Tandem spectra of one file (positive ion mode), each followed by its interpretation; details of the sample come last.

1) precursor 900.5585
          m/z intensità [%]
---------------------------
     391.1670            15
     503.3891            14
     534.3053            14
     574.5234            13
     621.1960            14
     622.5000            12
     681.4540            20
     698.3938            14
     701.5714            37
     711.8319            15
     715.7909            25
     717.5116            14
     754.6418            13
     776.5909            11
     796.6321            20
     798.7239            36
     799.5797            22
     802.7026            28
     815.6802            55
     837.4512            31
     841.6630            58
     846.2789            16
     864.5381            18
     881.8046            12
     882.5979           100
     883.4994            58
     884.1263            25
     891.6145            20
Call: Ion formula probably C47H83NO13P+. This ion alone may not settle the call. Observed at 38.0 min.

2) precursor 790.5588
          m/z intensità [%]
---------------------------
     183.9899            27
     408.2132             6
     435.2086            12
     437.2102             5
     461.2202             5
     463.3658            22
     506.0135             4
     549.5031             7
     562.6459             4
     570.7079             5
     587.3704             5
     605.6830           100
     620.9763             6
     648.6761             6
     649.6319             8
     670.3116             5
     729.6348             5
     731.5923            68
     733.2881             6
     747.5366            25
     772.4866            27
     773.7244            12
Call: Ion formula probably C42H81NO10P+. Observed at 38.2 min.

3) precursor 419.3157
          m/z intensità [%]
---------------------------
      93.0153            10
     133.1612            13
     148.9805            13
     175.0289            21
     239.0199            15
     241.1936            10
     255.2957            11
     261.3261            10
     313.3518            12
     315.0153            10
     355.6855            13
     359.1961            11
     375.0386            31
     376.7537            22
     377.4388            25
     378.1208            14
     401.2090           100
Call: Ion formula probably C26H43O4+. This scan alone may not settle the call. Observed at 38.2 min.

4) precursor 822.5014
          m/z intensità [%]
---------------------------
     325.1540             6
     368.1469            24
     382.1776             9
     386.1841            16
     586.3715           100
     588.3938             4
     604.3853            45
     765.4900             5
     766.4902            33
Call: C48H69N3NaO7+; most likely C48H69N3O7 as [M+Na]+. No structure assigned. This scan alone may not settle the call. Observed at 38.2 min.
Annotated peaks: 386.1841: C22H25N3NaO2+ | 325.1540: C19H21N2O3+
Candidates for C48H69N3O7 [M+Na]+, with the chance of each: CC(C)(C)c1cc(Cn2c(=O)n(Cc3cc(C(C)(C)C)c(O)c(C(C)(C)C)c3)c(=O)n(Cc3cc(C(C)(C)C)c(O)c(C(C)(C)CO)c3)c2=O)cc(C(C)(C)C)c1O (in silico), p=0.05 | CC(C)(C)c1cc(Cn2c(=O)n(Cc3cc(C(C)(C)C)c(O)c(C(C)(C)C)c3)c(=O)n(C(O)c3cc(C(C)(C)C)c(O)c(C(C)(C)C)c3)c2=O)cc(C(C)(C)C)c1O (in silico), p=0.03 | CC(C)(C)c1cc(Cn2c(=O)n(Cc3cc(C(C)(C)C)c(O)c(C(C)(C)C)c3)c(=O)n(Cc3cc(C(C)(C)C)c(O)c(C(C)(C)C)c3O)c2=O)cc(C(C)(C)C)c1O (in silico), p=0.03 | something else, p=0.89

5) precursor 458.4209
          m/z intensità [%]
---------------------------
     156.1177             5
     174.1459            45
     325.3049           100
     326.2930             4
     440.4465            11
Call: Ion formula C27H56NO4+; adduct and structure open. This scan alone may not settle the call. Much of the strong signal is not assigned to this ion. Observed at 38.3 min.

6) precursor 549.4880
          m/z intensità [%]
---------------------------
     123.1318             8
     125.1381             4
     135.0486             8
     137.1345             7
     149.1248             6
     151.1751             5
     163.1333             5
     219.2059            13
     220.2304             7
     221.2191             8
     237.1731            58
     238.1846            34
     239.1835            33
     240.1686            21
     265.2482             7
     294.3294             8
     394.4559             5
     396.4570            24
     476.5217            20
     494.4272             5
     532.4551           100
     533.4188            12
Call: Ion formula C35H65O4+; adduct and structure open. This scan alone may not settle the call. Observed at 38.4 min.

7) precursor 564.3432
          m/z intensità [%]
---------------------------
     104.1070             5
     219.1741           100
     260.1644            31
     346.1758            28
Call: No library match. Tentative formulas, best first: C33H46N3O5+ (score 0.44, explains 100%). Observed at 38.4 min.

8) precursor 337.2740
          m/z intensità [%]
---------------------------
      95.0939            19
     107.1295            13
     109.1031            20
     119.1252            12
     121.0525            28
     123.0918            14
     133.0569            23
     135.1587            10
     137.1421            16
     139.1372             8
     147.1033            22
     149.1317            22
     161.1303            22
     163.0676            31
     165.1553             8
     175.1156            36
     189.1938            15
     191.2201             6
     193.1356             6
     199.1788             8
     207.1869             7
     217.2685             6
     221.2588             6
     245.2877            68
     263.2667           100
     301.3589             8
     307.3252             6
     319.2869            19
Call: Ion formula probably C21H37O3+. Much of the strong signal is not assigned to this ion. Observed at 38.4 min.

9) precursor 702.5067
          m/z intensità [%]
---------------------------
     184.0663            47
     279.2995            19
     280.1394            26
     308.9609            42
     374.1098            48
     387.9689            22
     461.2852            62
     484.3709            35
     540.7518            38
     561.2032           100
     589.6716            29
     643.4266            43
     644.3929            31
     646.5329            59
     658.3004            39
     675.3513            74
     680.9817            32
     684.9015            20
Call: Ion formula probably C38H73NO8P+. This scan alone may not settle the call. Observed at 38.4 min.

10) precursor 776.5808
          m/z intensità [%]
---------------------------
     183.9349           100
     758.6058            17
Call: Ion formula probably C42H83NO9P+. This scan alone may not settle the call. Much of the strong signal is not assigned to this ion. Observed at 38.5 min.

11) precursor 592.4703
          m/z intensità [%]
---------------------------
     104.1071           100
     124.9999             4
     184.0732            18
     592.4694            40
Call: C32H67NO6P+; most likely C32H66NO6P as [M+H]+. No structure assigned. Likely class: Glycerophospholipids. Observed at 38.5 min.
Annotated peaks: 592.4694: precursor | 184.0732: C5H15NO4P+ | 124.9999: C2H6O4P+ | 104.1071: C5H14NO+

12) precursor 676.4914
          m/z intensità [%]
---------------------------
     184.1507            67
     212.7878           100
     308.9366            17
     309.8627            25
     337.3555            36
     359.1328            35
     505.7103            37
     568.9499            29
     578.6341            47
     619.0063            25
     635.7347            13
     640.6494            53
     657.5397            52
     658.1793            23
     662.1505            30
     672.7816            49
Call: Ion formula probably C36H71NO8P+. Observed at 38.6 min.

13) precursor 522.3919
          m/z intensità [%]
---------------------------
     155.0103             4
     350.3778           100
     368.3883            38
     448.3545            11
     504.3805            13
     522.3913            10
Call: A weak lead: LPE O-22:1, C27H56NO6P, [M+H]+. Observed at 38.7 min.
Annotated peaks: 522.3913: precursor | 504.3805: C27H55NO5P+ (loss of H2O) | 448.3545: C24H51NO4P+ (loss of C3H6O2) | 368.3883: C24H50NO+ | 350.3778: C24H48N+ | 155.0103: C3H8O5P+

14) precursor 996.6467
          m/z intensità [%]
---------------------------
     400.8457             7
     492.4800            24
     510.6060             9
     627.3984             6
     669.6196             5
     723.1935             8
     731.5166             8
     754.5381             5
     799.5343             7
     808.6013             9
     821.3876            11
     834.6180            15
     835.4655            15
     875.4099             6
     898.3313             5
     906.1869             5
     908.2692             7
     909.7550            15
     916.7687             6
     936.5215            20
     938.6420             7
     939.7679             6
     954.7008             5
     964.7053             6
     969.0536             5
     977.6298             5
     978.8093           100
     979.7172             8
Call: Ion formula probably C50H94NO18+. Much of the strong signal is not assigned to this ion. Observed at 38.7 min.

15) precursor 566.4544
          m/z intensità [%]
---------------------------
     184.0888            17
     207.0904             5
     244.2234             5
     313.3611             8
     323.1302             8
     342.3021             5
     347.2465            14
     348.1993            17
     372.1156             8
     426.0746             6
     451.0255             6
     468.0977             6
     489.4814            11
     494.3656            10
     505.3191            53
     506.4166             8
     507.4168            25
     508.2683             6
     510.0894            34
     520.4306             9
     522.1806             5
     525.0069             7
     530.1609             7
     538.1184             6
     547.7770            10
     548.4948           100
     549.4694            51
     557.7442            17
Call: Ion formula C30H65NO6P+; adduct and structure open. This scan alone may not settle the call. Observed at 38.8 min.

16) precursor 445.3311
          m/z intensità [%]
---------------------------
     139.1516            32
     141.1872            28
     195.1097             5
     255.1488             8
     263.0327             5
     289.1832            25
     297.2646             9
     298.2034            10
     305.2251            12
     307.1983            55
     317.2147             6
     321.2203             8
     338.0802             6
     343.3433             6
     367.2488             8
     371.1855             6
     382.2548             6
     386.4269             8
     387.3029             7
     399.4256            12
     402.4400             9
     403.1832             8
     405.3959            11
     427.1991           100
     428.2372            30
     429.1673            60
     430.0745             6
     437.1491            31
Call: Ion formula probably C28H45O4+. This scan alone may not settle the call. Much of the strong signal is not assigned to this ion. Observed at 38.9 min.

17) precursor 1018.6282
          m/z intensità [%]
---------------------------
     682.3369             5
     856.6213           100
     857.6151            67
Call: Tentatively iGb3Cer d18:1/14:0, CCCCCCCCCCCCCC=CC(O)C(COC1OC(CO)C(OC2OC(CO)C(O)C(OC3OC(CO)C(O)C(O)C3O)C2O)C(O)C1O)NC(=O)CCCCCCCCCCCCC or a related isomer (C50H93NO18, [M+Na]+). Likely class: Sphingolipids. This scan alone may not settle the call. Observed at 38.9 min.
Candidates for C50H93NO18 [M+Na]+, with the chance of each: CCCCCCCCCCCCCC=CC(O)C(COC1OC(CO)C(OC2OC(CO)C(OC3OC(CO)C(O)C(O)C3O)C(O)C2O)C(O)C1O)NC(=O)CCCCCCCCCCCCC, p=0.20 | iGb3Cer d18:1/14:0, CCCCCCCCCCCCCC=CC(O)C(COC1OC(CO)C(OC2OC(CO)C(O)C(OC3OC(CO)C(O)C(O)C3O)C2O)C(O)C1O)NC(=O)CCCCCCCCCCCCC, p=0.07 | CCCCCCCCCCCCC=CC(O)C(COC1OC(CO)C(OC2OC(CO)C(OC3OC(CO)C(O)C(O)C3O)C(O)C2O)C(O)C1O)NC(=O)CCCCCCCCCCCCCC, p=0.04 | CCCCCCCCCCCC=CC(O)C(COC1OC(CO)C(OC2OC(CO)C(OC3OC(CO)C(O)C(O)C3O)C(O)C2O)C(O)C1O)NC(=O)CCCCCCCCCCCCCCC, p=0.03 | CCCCCCCCCCCCCCCC=CC(O)C(COC1OC(CO)C(OC2OC(CO)C(OC3OC(CO)C(O)C(O)C3O)C(O)C2O)C(O)C1O)NC(=O)CCCCCCCCCCC, p=0.03 | something else, p=0.63

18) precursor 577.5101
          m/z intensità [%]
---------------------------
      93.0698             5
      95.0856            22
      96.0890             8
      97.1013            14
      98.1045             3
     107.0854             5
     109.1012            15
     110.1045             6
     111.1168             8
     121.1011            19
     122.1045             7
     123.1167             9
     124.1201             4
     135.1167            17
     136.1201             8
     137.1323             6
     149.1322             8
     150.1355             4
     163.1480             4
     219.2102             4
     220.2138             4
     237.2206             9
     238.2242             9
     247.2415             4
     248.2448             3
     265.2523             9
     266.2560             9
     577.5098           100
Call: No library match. No formula scored well. Small ions: 163.1480 C12H19+, 149.1322 C11H17+, 137.1323 C10H17+, 135.1167 C10H15+, 123.1167 C9H15+, 121.1011 C9H13+, 111.1168 C8H15+, 109.1012 C8H13+, 107.0854 C8H11+, 97.1013 C7H13+, 95.0856 C7H11+, 93.0698 C7H9+. Observed at 39.0 min.

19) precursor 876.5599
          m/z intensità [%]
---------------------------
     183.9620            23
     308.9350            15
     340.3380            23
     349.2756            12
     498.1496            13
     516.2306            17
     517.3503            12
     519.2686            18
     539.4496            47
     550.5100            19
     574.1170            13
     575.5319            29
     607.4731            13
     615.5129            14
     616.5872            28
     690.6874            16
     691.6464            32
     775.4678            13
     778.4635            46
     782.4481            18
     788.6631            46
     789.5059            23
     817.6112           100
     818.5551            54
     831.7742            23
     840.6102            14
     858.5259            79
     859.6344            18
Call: Ion formula probably C45H83NO13P+. Observed at 39.1 min.

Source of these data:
Species: Homo sapiens
Mass spectrometer: LTQ Orbitrap Velos
Preparation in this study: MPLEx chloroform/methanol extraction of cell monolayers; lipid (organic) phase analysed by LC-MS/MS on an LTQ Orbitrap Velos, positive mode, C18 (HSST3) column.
Sample: treatment: mock infection; extract: MPLEx chloroform/methanol, organic phase (lipids); time: 24 h; strain: Calu-3; material: cultured lung cells, lipid extract; method: lipidomics LC-MS/MS, positive mode, C18 column, LTQ Orbitrap Velos
Project: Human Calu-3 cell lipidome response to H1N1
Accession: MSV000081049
